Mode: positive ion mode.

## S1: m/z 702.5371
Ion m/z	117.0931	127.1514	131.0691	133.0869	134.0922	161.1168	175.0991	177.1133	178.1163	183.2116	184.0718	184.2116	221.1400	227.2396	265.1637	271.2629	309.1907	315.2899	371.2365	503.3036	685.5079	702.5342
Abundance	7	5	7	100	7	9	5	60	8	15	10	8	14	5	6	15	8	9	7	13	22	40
C35H76NO12+; most likely C35H72O12 as [M+NH4]+. No structure assigned. Likely class: Organooxygen compounds. Estimated probability 0.80. RT 530 s.
Chance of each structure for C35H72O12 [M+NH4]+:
0.32 CCCCCCCCCCCCCOCCOCCOCCOCCOCCOCCOCCOCCOCCOCCOCCO
0.04 CC(C)CCCCCCCCCCOCCOCCOCCOCCOCCOCCOCCOCCOCCOCCOCCO
0.64 not listed
Peak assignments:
131.0691: C6H11O3+
161.1168: C8H17O3+
177.1133: C8H17O4+
183.2116: C13H27+
221.1400: C10H21O5+
265.1637: C12H25O6+
271.2629: C17H35O2+
309.1907: C14H29O7+
315.2899: C19H39O3+
503.3036: C22H47O12+
685.5079: C35H73O12+
702.5342: C35H76NO12+ precursor

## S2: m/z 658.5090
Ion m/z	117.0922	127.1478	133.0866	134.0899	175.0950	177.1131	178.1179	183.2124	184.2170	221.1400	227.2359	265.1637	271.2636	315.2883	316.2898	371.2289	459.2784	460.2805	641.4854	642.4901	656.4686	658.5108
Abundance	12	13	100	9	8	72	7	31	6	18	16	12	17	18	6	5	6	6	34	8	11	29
[M+NH4]+ of C33H68O11; a weak lead is C13-Alcohol-10-ethoxylate, CCCCCCCCCCCCCOCCOCCOCCOCCOCCOCCOCCOCCOCCOCCO or something close to it. Likely class: Organooxygen compounds. Estimated probability 0.52. RT 531 s.
Chance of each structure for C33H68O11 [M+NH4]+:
0.41 C13-Alcohol-10-ethoxylate, CCCCCCCCCCCCCOCCOCCOCCOCCOCCOCCOCCOCCOCCOCCO
0.04 CC(C)CCCCCCCCCCOCCOCCOCCOCCOCCOCCOCCOCCOCCOCCO
0.55 not listed
Peak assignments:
117.0922: C6H13O2+
127.1478: C9H19+
175.0950: C8H15O4+
177.1131: C8H17O4+
183.2124: C13H27+
221.1400: C10H21O5+
227.2359: C15H31O+
265.1637: C12H25O6+
271.2636: C17H35O2+
315.2883: C19H39O3+
371.2289: C16H35O9+
459.2784: C20H43O11+
641.4854: C33H69O11+
658.5108: C33H72NO11+ precursor

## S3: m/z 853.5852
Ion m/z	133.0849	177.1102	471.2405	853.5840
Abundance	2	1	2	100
C42H86NaO15+; most likely C42H86O15 as [M+Na]+. No structure assigned. This ion alone may not settle the call. Estimated probability 0.78. RT 551 s.
Peak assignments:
177.1102: C8H17O4+
471.2405: C20H39O12+
853.5840: C42H86NaO15+ precursor

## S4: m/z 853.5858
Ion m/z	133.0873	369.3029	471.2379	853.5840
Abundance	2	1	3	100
C42H86NaO15+; most likely C42H86O15 as [M+Na]+. No structure assigned. This ion alone may not settle the call. Estimated probability 0.85. RT 553 s.
Peak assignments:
369.3029: C22H41O4+
471.2379: C20H39O12+
853.5840: C42H86NaO15+ precursor

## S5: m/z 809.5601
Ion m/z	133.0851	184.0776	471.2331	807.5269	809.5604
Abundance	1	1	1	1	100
The ion is C40H82NaO14+. This ion alone may not settle the call. RT 554 s.

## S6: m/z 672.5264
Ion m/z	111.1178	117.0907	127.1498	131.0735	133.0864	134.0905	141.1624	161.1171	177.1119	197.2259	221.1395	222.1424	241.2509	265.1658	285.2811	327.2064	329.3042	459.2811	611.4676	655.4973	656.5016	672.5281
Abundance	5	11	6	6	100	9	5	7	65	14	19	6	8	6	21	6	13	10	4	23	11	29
[M+NH4]+ of C34H70O11; a weak lead is CCCCCCCCCCCCCCOCCOCCOCCOCCOCCOCCOCCOCCOCCOCCO or something close to it. Likely class: Organooxygen compounds. Estimated probability 0.51. RT 560 s.
Chance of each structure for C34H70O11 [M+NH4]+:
0.51 CCCCCCCCCCCCCCOCCOCCOCCOCCOCCOCCOCCOCCOCCOCCO
0.49 not listed
Peak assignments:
111.1178: C8H15+
117.0907: C6H13O2+
127.1498: C9H19+
141.1624: C10H21+
161.1171: C8H17O3+
177.1119: C8H17O4+
197.2259: C14H29+
221.1395: C10H21O5+
241.2509: C16H33O+
265.1658: C12H25O6+
285.2811: C18H37O2+
329.3042: C20H41O3+
459.2811: C20H43O11+
611.4676: C32H67O10+
655.4973: C34H71O11+
672.5281: C34H74NO11+ precursor

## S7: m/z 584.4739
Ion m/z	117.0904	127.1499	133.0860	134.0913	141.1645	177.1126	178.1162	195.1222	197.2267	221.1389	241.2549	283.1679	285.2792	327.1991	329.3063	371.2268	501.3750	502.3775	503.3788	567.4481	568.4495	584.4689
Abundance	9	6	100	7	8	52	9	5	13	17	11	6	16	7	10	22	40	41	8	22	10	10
[M+NH4]+ of C30H62O9; a weak lead is CCCCCCCCCCCCCCOCCOCCOCCOCCOCCOCCOCCOCCO or something close to it. Likely class: Organooxygen compounds. Estimated probability 0.51. RT 565 s.
Chance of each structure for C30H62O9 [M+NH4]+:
0.41 CCCCCCCCCCCCCCOCCOCCOCCOCCOCCOCCOCCOCCO
0.59 not listed
Peak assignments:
117.0904: C6H13O2+
127.1499: C9H19+
141.1645: C10H21+
177.1126: C8H17O4+
195.1222: C8H19O5+
197.2267: C14H29+
221.1389: C10H21O5+
241.2549: C16H33O+
285.2792: C18H37O2+
327.1991: C14H31O8+
371.2268: C16H35O9+
567.4481: C30H63O9+
584.4689: C30H66NO9+ precursor

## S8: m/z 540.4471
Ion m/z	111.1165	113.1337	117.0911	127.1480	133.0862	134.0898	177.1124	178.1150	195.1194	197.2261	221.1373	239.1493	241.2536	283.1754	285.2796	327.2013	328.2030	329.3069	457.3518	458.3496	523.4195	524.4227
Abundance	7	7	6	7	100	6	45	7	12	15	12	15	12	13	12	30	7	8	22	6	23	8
C28H62NO8+; most likely C28H58O8 as [M+NH4]+. No structure assigned. This scan alone may not settle the call. Estimated probability 0.82. RT 565 s.
Chance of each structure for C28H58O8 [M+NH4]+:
0.39 CCCCCCCCCCCCCCOCCOCCOCCOCCOCCOCCOCCO
0.61 not listed
Peak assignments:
111.1165: C8H15+
113.1337: C8H17+
117.0911: C6H13O2+
127.1480: C9H19+
197.2261: C14H29+
239.1493: C10H23O6+
241.2536: C16H33O+
283.1754: C12H27O7+
285.2796: C18H37O2+
327.2013: C14H31O8+
523.4195: C28H59O8+

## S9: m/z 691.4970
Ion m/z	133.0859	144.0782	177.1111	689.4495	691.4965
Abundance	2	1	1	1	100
C35H72NaO11+; most likely C35H72O11 as [M+Na]+. No structure assigned. This ion alone may not settle the call. Estimated probability 0.77. RT 586 s.
Peak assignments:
177.1111: C8H17O4+
691.4965: C35H72NaO11+ precursor

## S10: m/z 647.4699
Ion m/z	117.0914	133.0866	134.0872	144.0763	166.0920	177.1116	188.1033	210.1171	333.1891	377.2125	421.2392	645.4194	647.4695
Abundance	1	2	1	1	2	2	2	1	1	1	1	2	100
C33H68NaO10+; most likely C33H68O10 as [M+Na]+. No structure assigned. Estimated probability 0.74. RT 587 s.
Chance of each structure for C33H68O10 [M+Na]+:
0.39 CCCCCCCCCCCCCCCOCCOCCOCCOCCOCCOCCOCCOCCOCCO
0.12 CCCCCCCCCCCCCOCCOCCOCCOCCOCCOCCOCCOCCOCCOCC
0.05 CCCCCCCCCCCCOCC(C)OCC(C)OCC(C)OCCOCCOCCOCCOCCOCCO
0.44 not listed
Peak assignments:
117.0914: C6H13O2+
177.1116: C8H17O4+
377.2125: C16H34NaO8+
421.2392: C18H38NaO9+
647.4695: C33H68NaO10+ precursor

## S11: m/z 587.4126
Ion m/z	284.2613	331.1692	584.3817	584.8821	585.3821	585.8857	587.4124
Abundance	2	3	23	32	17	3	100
The ion is C30H60NaO9+. This ion alone may not settle the call. RT 594 s.

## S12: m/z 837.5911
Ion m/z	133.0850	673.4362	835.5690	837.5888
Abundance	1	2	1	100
C42H86NaO14+; most likely C42H86O14 as [M+Na]+. No structure assigned. This ion alone may not settle the call. Estimated probability 0.76. RT 609 s.
Peak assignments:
673.4362: C32H65O14+
837.5888: C42H86NaO14+ precursor

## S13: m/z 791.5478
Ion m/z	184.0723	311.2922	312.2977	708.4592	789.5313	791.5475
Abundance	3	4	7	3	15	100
The ion is C40H80NaO13+. This ion alone may not settle the call. RT 635 s.

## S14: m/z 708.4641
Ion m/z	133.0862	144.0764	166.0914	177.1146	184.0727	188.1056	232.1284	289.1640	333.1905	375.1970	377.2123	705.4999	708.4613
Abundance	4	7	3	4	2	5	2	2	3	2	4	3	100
Candidate ion formulas, none certain: C39H67NO8P+ (score 0.09, explains 92%). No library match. RT 636 s.

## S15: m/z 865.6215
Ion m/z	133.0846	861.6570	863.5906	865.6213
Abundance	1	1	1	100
The ion is C44H90NaO14+. This ion alone may not settle the call. RT 662 s.

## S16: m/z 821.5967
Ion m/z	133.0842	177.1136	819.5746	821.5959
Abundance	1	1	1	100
The ion is C42H86NaO13+. This ion alone may not settle the call. Estimated probability 0.92. RT 663 s.
Peak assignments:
177.1136: C8H17O4+
821.5959: C42H86NaO13+ precursor

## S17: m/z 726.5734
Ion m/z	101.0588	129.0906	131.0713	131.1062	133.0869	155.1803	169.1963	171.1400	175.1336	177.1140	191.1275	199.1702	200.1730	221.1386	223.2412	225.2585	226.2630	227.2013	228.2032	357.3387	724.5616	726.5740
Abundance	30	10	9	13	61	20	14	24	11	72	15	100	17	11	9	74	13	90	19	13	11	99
Best ion formula, uncertain: C38H80NO11+. Estimated probability 0.77. RT 680 s.
Peak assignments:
101.0588: C5H9O2+
129.0906: C7H13O2+
131.0713: C6H11O3+
131.1062: C7H15O2+
155.1803: C11H23+
169.1963: C12H25+
175.1336: C9H19O3+
191.1275: C9H19O4+
199.1702: C12H23O2+
223.2412: C16H31+
225.2585: C16H33+
227.2013: C14H27O2+
726.5740: C38H80NO11+ precursor

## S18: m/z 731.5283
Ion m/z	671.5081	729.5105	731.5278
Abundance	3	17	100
Best ion formula, uncertain: C38H76NaO11+. This ion alone may not settle the call. RT 681 s.

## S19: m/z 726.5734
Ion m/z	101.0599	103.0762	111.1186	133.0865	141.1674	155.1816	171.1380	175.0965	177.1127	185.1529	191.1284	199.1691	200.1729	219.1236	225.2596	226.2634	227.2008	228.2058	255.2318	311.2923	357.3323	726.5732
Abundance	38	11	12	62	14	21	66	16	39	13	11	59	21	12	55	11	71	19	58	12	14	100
C38H80NO11+; most likely C38H76O11 as [M+NH4]+. No structure assigned. Estimated probability 0.74. RT 681 s.
Chance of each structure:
0.08 CCCCCCCCCCOCCOCCOCCOCCOCCOCCOCCOCCOCCOC(=O)CCCCCCCCC as [M+NH4]+
0.07 C=COCCOCCOCCOCCOCCOCCOCCOCCOCCOCCOCCCCCCCCCCCCCCCC as [M+NH4]+
0.07 CCCCCCCCCCCCCCCCOCCOCCOCCOCCOCCOCCOCCOCCOCCOCCOCCN as [M+H]+
0.04 CCCCCCCCCCCC(=O)OCCOCCOCCOCCOCCOCCOCCOCCOCCOCCCCCCCC as [M+NH4]+
0.74 not listed
Peak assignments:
101.0599: C5H9O2+
103.0762: C5H11O2+
111.1186: C8H15+
171.1380: C10H19O2+
175.0965: C8H15O4+
185.1529: C11H21O2+
191.1284: C9H19O4+
199.1691: C12H23O2+
219.1236: C10H19O5+
225.2596: C16H33+
227.2008: C14H27O2+
255.2318: C16H31O2+
311.2923: C20H39O2+
357.3323: C22H45O3+
726.5732: C38H80NO11+ precursor

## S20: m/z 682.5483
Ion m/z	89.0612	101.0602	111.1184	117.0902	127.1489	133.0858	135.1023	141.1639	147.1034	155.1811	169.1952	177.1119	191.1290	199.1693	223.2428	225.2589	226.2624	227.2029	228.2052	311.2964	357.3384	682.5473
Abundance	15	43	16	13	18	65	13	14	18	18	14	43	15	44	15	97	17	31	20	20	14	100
Low-mass fragments fit 169.1952 C12H25+, 155.1811 C11H23+, 141.1639 C10H21+, 127.1489 C9H19+, 111.1184 C8H15+, 89.0612 C4H9O2+. Formula: undetermined. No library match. RT 684 s.

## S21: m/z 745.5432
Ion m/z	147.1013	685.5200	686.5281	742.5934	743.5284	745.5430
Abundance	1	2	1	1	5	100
Mass differences fit C2H4O2 to 685.5200. Candidate ion formulas, none certain: C41H77O11+ (score 0.10, explains 84%). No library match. RT 695 s.

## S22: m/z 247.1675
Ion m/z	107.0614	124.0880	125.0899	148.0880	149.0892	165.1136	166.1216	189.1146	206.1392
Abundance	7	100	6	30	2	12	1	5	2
Best ion formula, uncertain: C12H19N6+. Estimated probability 0.74. RT 849 s.
Peak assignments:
107.0614: C6H7N2+
124.0880: C6H10N3+
148.0880: C8H10N3+
165.1136: C8H13N4+
189.1146: C10H13N4+

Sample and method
Species named by the depositors: Homo sapiens
Acquired on: maXis
Run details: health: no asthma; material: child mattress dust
Study: Mattress Dust
MassIVE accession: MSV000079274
